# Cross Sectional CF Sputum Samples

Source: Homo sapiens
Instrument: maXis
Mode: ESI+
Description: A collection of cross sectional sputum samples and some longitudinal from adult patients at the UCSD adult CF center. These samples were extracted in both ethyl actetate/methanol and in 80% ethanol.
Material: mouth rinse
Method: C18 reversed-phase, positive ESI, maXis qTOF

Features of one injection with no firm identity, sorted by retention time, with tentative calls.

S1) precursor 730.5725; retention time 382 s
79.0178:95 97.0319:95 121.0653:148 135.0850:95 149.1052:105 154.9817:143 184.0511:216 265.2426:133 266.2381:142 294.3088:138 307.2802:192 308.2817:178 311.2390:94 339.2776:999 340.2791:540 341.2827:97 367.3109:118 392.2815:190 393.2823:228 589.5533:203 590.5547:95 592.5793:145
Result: A weak lead: PE O-36:2, C41H80NO7P, [M+H]+.
Annotated peaks: 589.5533 C39H73O3+; 392.2815 C23H38NO4+; 311.2390 C22H31O+; 121.0653 C8H9O+; 79.0178 C5H3O+

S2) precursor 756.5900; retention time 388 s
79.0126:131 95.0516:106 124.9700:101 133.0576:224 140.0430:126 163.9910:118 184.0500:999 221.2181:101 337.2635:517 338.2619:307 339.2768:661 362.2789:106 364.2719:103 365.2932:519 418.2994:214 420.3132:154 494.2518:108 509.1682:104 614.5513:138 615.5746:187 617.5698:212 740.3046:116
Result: A weak lead: PE O-38:3, C43H82NO7P, [M+H]+.
Annotated peaks: 615.5746 C41H75O3+; 614.5513 C40H72NO3+; 420.3132 C25H42NO4+; 365.2932 C22H39NO3+•; 362.2789 C23H38O3+•

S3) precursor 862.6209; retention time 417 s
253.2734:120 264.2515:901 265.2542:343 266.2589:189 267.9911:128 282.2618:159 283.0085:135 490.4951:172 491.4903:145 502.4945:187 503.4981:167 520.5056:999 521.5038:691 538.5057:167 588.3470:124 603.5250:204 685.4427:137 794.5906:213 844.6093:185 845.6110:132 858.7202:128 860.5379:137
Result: Ion formula probably C46H88NO13+.

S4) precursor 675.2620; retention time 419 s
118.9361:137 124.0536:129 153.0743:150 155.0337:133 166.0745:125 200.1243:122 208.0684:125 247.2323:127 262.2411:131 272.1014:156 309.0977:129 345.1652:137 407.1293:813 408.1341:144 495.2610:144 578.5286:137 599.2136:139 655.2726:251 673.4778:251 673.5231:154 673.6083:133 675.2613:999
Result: Ion formula probably C32H44NaO14+.

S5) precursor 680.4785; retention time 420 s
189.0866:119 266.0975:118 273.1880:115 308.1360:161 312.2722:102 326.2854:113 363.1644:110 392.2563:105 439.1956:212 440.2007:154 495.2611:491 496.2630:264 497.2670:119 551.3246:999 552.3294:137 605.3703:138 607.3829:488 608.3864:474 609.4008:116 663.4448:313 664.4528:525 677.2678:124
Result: Ion formula probably C42H67NO4P+.
Annotated peaks: 664.4528 C41H63NO4P+ (CH4 lost); 608.3864 C37H55NO4P+ (C5H12 lost); 551.3246 C34H48O4P+; 496.2630 C29H39NO4P+; 440.2007 C25H31NO4P+; 326.2854 C23H36N+; 266.0975 C20H12N+

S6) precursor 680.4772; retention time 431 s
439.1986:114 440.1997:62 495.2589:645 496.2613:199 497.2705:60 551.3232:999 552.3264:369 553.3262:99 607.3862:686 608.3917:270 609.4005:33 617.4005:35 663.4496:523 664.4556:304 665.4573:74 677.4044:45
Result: Ion formula probably C42H67NO4P+. A better scan would help confirm this.

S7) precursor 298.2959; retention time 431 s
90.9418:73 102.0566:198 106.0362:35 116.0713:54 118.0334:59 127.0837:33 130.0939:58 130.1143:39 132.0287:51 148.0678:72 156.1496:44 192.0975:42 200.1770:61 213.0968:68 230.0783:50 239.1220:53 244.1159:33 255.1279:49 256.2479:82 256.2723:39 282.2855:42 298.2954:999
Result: Losses from the precursor: C3H6 to 256.2479.

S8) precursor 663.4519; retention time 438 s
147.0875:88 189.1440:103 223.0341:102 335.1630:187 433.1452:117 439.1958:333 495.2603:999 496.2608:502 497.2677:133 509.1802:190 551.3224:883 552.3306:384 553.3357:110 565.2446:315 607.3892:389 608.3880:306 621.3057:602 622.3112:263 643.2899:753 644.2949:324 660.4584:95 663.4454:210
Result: The ion is C42H64O4P+. Some main peaks are unassigned, so the spectrum may be mixed.

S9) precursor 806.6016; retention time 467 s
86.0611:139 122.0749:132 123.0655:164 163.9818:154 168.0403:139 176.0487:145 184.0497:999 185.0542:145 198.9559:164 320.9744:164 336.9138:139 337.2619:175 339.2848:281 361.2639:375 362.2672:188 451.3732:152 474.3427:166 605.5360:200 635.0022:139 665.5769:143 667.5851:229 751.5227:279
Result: Fragments with one fitting formula: 86.0611 C4H8NO+.
